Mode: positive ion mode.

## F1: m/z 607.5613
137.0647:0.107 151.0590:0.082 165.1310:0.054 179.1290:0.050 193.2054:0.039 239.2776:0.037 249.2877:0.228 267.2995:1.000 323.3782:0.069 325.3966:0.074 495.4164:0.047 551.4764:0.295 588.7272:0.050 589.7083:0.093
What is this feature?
The ion is C39H75O4+. A better scan would help confirm this. Retention time: 65.3 min.

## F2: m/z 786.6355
183.9879:0.095 313.3696:0.038 364.2844:0.191[C22H38NO3+] 367.3186:0.048[C23H43O3+] 392.3284:1.000 395.3495:0.317[C25H47O3+] 420.3479:0.202 423.4109:0.083 474.4031:0.367[C31H54O3+•] 645.6830:0.070 768.7223:0.204
Which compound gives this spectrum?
The ion is C45H89NO7P+. A better scan would help confirm this. Estimated probability 0.94. Retention time: 64.9 min.

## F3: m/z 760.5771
183.9763:1.000 313.2532:0.031 364.2426:0.063 369.3246:0.049 392.3138:0.194[C24H42NO3+] 420.3365:0.114 448.3687:0.238 619.6120:0.088 741.7975:0.033 742.7265:0.109
What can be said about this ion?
Tentatively the lipid PC 34:1 (C42H82NO8P, [M+H]+). A better scan would help confirm this. Estimated probability 0.62. Retention time: 65.4 min.

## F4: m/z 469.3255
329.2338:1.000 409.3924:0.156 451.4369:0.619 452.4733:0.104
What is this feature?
Best ion formula, uncertain: C26H41N6O2+. Estimated probability 0.51. Retention time: 64.8 min.

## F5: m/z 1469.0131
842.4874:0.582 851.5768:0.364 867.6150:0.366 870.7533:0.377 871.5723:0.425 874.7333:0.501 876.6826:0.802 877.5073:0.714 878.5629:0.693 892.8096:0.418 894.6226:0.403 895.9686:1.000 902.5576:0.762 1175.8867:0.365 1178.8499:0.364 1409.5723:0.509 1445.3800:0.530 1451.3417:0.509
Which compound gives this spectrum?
Best ion formula, uncertain: C81H148NO17P2+. Much of the strong signal is not assigned to this ion. Retention time: 65.4 min.

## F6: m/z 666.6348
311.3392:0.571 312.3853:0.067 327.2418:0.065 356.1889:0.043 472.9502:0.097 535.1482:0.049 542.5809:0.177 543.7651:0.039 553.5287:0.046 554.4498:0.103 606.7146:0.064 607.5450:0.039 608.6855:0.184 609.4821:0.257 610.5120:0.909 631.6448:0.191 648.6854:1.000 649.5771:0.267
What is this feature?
Best ion formula, uncertain: C42H84NO4+. Much of the strong signal is not assigned to this ion. Retention time: 64.8 min.

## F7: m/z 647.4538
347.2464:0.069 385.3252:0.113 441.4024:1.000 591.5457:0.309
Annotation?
The ion is C42H64O3P+. A better scan would help confirm this. Retention time: 65.6 min.

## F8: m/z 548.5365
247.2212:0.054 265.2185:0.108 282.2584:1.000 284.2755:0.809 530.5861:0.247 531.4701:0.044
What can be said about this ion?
Best ion formula, uncertain: C36H70NO2+. A better scan would help confirm this. Much of the strong signal is not assigned to this ion. Retention time: 64.9 min.

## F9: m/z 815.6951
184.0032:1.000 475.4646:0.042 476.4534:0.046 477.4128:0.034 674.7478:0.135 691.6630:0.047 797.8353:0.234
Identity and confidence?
Best ion formula, uncertain: C47H96N2O6P+. Retention time: 65.3 min.

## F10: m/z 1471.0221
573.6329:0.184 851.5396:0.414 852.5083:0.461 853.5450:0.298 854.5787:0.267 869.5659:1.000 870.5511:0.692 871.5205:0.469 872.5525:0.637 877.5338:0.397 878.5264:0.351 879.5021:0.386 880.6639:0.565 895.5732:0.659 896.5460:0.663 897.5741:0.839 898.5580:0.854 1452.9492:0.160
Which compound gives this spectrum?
Best ion formula, uncertain: C81H150NO17P2+. A better scan would help confirm this. Much of the strong signal is not assigned to this ion. Retention time: 65.5 min.

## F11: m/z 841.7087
146.9814:0.044 184.0726:1.000[C5H15NO4P+] 292.2988:0.050[C20H38N+] 293.3023:0.061 294.3057:0.033 657.6320:0.043[C48H81+] 658.6357:0.153 661.6578:0.040 781.6243:0.046 782.6279:0.287 841.7003:0.093
Best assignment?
[M+H]+ of SM 44:2;O2, C49H97N2O6P. A better scan would help confirm this. Estimated probability 0.90. Retention time: 64.7 min.

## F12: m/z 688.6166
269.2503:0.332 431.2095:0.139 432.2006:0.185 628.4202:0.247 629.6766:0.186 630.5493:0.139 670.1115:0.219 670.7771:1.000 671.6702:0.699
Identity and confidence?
Best ion formula, uncertain: C42H83NNaO4+. This ion alone may not settle the call. Retention time: 64.9 min.

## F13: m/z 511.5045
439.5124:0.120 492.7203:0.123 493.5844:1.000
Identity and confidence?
Likely inorganic or metal-containing ion. Estimated probability 0.65. Retention time: 65.0 min.

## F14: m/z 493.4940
95.0852:0.153[C7H11+] 97.1008:0.121[C7H13+] 109.1009:0.117[C8H13+] 111.1165:0.079[C8H15+] 123.1166:0.082[C9H15+] 125.0959:0.034[C8H13O+] 125.1323:0.034[C9H17+] 135.1167:0.042[C10H15+] 137.1324:0.047[C10H17+] 139.1117:0.051[C9H15O+] 149.1324:0.043[C11H17+] 153.1273:0.046[C10H17O+] 163.1481:0.038[C12H19+] 167.1428:0.040[C11H19O+] 419.4241:0.033[C29H55O+ (loss of C4H10O)] 439.4506:0.563[C29H59O2+ (loss of C4H6)] 440.4541:0.167 493.4978:1.000[C33H65O2+ precursor]
Best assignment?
Best ion formula, uncertain: C33H65O2+. A better scan would help confirm this. Estimated probability 0.67. Retention time: 64.9 min.

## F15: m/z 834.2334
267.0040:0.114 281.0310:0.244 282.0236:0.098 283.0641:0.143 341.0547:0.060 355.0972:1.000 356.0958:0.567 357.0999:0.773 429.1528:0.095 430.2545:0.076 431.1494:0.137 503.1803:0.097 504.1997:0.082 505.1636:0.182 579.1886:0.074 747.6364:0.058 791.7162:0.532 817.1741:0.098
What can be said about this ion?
Likely siloxane background ion. A better scan would help confirm this. Estimated probability 0.93. Retention time: 65.2 min.

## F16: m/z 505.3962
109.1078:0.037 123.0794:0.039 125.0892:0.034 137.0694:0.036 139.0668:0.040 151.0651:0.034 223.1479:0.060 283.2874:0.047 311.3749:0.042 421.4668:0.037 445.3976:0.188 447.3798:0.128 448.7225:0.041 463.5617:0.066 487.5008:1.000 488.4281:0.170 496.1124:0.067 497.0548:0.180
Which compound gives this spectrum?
Best ion formula, uncertain: C30H53N2O4+. A better scan would help confirm this. Retention time: 64.7 min.

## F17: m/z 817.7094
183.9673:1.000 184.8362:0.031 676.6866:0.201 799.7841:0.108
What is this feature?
Best ion formula, uncertain: C47H98N2O6P+. Retention time: 65.1 min.

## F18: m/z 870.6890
184.0067:1.000 685.7559:0.067[C49H97+] 769.6961:0.055 810.7070:0.075 811.7565:0.144 812.8965:0.032 827.7073:0.081 852.1284:0.054 852.9304:0.093
Identity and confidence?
Tentatively the lipid PC 42:2 (C50H97NO8P, [M]+). Estimated probability 0.57. Retention time: 64.8 min.

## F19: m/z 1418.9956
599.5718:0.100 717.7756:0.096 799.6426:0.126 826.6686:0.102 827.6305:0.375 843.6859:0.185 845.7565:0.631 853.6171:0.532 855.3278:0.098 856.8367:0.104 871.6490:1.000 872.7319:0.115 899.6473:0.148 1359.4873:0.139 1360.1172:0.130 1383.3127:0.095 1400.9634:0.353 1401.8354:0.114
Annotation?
Best ion formula, uncertain: C77H146NO17P2+. Much of the strong signal is not assigned to this ion. Retention time: 65.6 min.

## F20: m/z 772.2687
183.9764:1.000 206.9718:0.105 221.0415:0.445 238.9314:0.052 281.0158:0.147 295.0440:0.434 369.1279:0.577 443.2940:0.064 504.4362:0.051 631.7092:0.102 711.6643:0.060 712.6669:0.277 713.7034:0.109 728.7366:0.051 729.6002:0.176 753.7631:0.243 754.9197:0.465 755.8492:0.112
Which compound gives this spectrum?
Likely siloxane background ion. A better scan would help confirm this. Estimated probability 0.93. Retention time: 65.6 min.

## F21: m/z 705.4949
184.0728:0.138 327.0771:0.870[C18H16O4P+] 453.2175:1.000[C27H34O4P+] 454.2216:0.051 579.3578:0.666[C36H52O4P+] 580.3616:0.047 705.4974:0.211[C45H70O4P+ precursor]
What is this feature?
Best ion formula, uncertain: C45H70O4P+. Estimated probability 0.67. Retention time: 65.0 min.
Possible structures for C45H69O4P [M+H]+ (probability): 0.09 tris(2-nonylphenyl) phosphate, CCCCCCCCCc1ccccc1OP(=O)(Oc1ccccc1CCCCCCCCC)Oc1ccccc1CCCCCCCCC; 0.07 tris[2-(7-methyloctyl)phenyl] phosphate, CC(C)CCCCCCc1ccccc1OP(=O)(Oc1ccccc1CCCCCCC(C)C)Oc1ccccc1CCCCCCC(C)C; 0.07 tris(4-nonylphenyl) phosphate, CCCCCCCCCc1ccc(OP(=O)(Oc2ccc(CCCCCCCCC)cc2)Oc2ccc(CCCCCCCCC)cc2)cc1; 0.04 CCCCCCC(C)(C)c1ccc(OP(=O)(Oc2ccc(C(C)(C)CCCCCC)cc2)Oc2ccc(C(C)(C)CCCCCC)cc2)cc1 (in silico); 0.73 none of these

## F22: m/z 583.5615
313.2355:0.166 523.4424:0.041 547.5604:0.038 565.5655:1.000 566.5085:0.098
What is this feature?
Best ion formula, uncertain: C37H75O4+. A better scan would help confirm this. Retention time: 65.4 min.

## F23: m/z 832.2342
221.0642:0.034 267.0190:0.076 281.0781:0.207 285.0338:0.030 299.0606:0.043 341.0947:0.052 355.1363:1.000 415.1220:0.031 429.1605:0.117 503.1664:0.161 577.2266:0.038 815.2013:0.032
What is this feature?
Likely siloxane background ion. A better scan would help confirm this. Estimated probability 0.93. Retention time: 65.2 min.

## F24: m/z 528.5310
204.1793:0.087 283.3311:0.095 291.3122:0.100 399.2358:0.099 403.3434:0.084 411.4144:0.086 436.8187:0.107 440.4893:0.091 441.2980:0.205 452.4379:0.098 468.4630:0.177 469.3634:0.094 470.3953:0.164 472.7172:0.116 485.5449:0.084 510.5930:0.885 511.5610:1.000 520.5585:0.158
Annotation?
Best ion formula, uncertain: C33H70NO3+. A better scan would help confirm this. Retention time: 65.0 min.

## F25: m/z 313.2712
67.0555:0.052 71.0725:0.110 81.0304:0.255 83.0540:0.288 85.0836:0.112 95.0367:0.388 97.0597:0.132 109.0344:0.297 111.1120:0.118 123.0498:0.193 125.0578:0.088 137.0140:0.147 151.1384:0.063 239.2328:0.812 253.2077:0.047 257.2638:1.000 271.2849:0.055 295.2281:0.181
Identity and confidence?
Best ion formula, uncertain: C19H37O3+. A better scan would help confirm this. Much of the strong signal is not assigned to this ion. Retention time: 65.4 min.

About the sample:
Source: Homo sapiens
MS platform: LTQ Orbitrap Velos
Run details: method: lipidomics, positive mode; treatment: MERS-CoV expressing RFP infection; time: 7 hours; material: Calu-3 2B4 cells
Project: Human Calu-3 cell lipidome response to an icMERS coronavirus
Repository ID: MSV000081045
